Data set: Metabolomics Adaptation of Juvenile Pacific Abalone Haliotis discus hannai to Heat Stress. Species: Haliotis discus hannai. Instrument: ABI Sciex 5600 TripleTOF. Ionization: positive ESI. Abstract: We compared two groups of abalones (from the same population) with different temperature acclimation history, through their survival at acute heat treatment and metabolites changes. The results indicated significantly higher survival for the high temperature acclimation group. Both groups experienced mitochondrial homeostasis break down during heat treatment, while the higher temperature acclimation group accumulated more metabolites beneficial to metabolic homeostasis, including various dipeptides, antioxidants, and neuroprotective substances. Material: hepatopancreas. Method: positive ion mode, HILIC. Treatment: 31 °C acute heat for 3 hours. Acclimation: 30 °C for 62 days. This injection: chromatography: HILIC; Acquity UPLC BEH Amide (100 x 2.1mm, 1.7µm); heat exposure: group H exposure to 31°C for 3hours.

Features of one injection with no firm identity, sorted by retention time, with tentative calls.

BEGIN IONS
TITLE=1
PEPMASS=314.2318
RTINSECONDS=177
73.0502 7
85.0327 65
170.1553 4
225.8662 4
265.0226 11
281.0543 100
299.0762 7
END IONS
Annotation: Composition C17H32NO4+; not identified further. A better scan would help confirm this. Some main peaks are unassigned, so the spectrum may be mixed.

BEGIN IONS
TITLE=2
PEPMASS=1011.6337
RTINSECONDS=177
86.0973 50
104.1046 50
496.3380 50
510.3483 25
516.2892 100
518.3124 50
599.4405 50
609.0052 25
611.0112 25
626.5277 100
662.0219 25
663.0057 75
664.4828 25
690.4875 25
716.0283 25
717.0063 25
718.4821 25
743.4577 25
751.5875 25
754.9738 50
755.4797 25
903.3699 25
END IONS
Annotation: Ion formula probably C50H97N2O14P2+. This ion alone may not settle the call.

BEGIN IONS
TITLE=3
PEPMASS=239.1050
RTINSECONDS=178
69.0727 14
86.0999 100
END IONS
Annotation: Ion formula probably C8H19N2O4S+. A better scan would help confirm this. Some main peaks are unassigned, so the spectrum may be mixed.

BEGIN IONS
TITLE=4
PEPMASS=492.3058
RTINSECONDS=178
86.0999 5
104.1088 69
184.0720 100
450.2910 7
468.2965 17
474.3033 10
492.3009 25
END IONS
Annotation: Ion formula probably C24H47NO7P+. The call may need more than this one scan.

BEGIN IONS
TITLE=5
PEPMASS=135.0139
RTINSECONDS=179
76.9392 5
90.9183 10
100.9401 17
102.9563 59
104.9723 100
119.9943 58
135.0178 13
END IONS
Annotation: Likely inorganic or metal-containing ion. (p = 0.80)

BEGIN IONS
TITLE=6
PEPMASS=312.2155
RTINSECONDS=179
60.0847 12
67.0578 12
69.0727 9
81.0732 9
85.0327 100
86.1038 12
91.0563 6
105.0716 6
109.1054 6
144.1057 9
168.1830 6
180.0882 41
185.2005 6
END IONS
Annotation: Ion formula probably C17H30NO4+. Some main peaks are unassigned, so the spectrum may be mixed.

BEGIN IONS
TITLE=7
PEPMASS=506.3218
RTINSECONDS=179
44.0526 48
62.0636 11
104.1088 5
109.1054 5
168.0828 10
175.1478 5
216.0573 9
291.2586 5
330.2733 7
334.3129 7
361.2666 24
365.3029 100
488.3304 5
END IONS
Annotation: Likely the lipid LPE 20:2 (C25H48NO7P, [M+H]+). (p = 0.72).
Peak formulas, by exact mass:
- 104.1088 = C5H14NO+
- 168.0828 = C12H10N+
- 175.1478 = C13H19+
- 334.3129 = C22H40NO+

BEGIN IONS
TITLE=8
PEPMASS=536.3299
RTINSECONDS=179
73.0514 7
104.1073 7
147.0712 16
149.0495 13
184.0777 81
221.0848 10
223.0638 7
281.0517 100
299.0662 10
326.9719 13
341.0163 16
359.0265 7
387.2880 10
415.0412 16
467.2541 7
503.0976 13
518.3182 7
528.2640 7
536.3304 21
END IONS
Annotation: Ion formula probably C26H51NO8P+. The spectrum may be mixed.

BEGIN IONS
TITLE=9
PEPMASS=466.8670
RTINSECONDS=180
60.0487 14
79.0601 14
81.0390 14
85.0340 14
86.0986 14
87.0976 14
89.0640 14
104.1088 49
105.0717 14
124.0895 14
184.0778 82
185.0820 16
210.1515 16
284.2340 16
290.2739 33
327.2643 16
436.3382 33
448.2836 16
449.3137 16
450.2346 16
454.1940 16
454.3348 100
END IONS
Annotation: Fragments with one fitting formula: 105.0717 C8H9+, 104.1088 C5H14NO+, 86.0986 C5H12N+.

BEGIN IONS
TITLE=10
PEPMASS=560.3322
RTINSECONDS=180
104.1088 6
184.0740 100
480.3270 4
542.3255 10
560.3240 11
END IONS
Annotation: Likely formula C28H50NO8P ([M+H]+, ion C28H51NO8P+). Likely class: Glycerophospholipids. (p = 0.94).
Peak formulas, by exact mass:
- 104.1088 = C5H14NO+
- 184.0740 = C5H15NO4P+
- 480.3270 = C27H47NO4P+
- 542.3255 = C28H49NO7P+

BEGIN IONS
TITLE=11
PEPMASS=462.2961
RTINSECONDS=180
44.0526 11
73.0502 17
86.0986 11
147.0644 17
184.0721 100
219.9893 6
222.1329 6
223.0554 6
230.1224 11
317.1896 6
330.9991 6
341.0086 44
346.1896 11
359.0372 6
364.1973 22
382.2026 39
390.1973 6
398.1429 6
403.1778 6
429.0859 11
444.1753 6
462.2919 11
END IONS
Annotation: Composition C23H45NO6P+; not identified further. This ion alone may not settle the call.

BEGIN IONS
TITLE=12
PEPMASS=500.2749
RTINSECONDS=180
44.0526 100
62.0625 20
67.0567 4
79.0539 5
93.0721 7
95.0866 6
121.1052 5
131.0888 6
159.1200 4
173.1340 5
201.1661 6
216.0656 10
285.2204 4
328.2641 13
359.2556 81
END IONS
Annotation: Ion formula probably C25H43NO7P+. Some main peaks are unassigned, so the spectrum may be mixed.

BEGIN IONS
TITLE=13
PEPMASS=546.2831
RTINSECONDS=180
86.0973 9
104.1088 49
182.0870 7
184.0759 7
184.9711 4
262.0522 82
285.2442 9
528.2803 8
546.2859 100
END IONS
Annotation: Losses from the precursor: H2O to 528.2803. Fragments with one fitting formula: 104.1088 C5H14NO+, 86.0973 C5H12N+.

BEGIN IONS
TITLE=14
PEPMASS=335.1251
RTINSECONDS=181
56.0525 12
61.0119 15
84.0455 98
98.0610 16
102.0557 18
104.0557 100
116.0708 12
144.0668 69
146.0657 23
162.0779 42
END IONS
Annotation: Likely formula C13H22N2O6S ([M+H]+, ion C13H23N2O6S+). (p = 0.91).
Possible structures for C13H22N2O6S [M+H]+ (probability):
- COC(=O)C(CCC(=O)O)NC(=O)C(CCSC)NC(C)=O (in silico) 20%
- other 80%
Peak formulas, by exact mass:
- 61.0119 = C2H5S+
- 84.0455 = C4H6NO+
- 98.0610 = C5H8NO+
- 102.0557 = C4H8NO2+
- 116.0708 = C5H10NO2+
- 144.0668 = C6H10NO3+
- 146.0657 = C6H12NOS+
- 162.0779 = C6H12NO4+

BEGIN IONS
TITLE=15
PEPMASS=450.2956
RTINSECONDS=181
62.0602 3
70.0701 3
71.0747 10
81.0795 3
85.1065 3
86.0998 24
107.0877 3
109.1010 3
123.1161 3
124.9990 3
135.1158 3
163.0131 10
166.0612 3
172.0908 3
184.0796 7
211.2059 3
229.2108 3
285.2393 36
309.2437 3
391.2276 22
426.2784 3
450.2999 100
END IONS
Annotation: Composition C22H45NO6P+; not identified further. This ion alone may not settle the call.

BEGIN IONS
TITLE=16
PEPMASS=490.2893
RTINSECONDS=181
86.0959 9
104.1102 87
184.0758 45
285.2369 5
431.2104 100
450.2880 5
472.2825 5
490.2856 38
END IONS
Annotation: Ion formula probably C22H46NNaO7P+. Some main peaks are unassigned, so the spectrum may be mixed.

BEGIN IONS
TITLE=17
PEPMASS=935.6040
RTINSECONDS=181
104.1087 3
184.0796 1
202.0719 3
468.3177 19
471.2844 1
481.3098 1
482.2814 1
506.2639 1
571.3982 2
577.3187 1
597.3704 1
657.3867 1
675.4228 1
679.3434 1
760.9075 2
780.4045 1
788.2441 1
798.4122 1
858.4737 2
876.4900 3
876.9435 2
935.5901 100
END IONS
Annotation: Likely the lipid LPC 14:0 (C22H46NO7P, [2M+H]+). This ion alone may not settle the call. (p = 0.79).
Peak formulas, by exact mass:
- 104.1087 = C5H14NO+
- 202.0719 = C8H12NO5+
- 679.3434 = C27H57N2O13P2+

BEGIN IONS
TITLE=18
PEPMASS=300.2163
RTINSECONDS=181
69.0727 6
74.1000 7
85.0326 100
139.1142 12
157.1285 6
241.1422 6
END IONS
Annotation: Ion formula probably C16H30NO4+. The call may need more than this one scan. Some main peaks are unassigned, so the spectrum may be mixed.

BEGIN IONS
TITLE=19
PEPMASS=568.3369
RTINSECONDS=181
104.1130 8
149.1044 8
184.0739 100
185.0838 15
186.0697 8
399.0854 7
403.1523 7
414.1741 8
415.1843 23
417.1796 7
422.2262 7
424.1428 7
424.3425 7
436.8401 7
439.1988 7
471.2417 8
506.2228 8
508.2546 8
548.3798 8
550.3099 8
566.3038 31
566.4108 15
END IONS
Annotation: Tentatively the lipid LPC 22:6 (C30H50NO7P, [M+H]+). (p = 0.58).
Peak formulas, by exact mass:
- 184.0739 = C5H15NO4P+
- 185.0838 = C9H13O4+
- 414.1741 = C19H29NO7P+
- 424.3425 = C25H46NO4+

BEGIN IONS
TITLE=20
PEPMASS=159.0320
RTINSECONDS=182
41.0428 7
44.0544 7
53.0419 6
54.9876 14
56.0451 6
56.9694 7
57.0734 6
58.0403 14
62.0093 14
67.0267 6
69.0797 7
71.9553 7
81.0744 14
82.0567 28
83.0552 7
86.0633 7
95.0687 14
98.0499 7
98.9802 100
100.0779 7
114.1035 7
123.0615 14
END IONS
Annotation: Likely inorganic or metal-containing ion. A better scan would help confirm this. (p = 0.78)

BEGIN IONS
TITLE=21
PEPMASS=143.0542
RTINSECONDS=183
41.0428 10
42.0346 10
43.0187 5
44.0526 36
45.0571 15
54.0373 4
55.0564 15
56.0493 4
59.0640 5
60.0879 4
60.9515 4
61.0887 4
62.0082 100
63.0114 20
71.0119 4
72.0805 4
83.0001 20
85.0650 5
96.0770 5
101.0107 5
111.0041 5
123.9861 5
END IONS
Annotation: Fragments with one fitting formula: 43.0187 C2H3O+.

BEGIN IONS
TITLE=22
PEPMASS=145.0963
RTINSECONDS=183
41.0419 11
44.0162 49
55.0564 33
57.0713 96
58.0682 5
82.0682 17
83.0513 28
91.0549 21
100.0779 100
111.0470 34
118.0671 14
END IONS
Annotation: Tentatively Adipamide, NC(=O)CCCCC(N)=O or a related isomer (C6H12N2O2, [M+H]+). (p = 0.53).
Possible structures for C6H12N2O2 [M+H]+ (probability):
- Adipamide, NC(=O)CCCCC(N)=O 44%
- 6-hydroxyiminohexanamide, NC(=O)CCCCC=NO 3%
- other 53%
Peak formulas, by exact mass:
- 57.0713 = C4H9+
- 83.0513 = C5H7O+
- 100.0779 = C5H10NO+
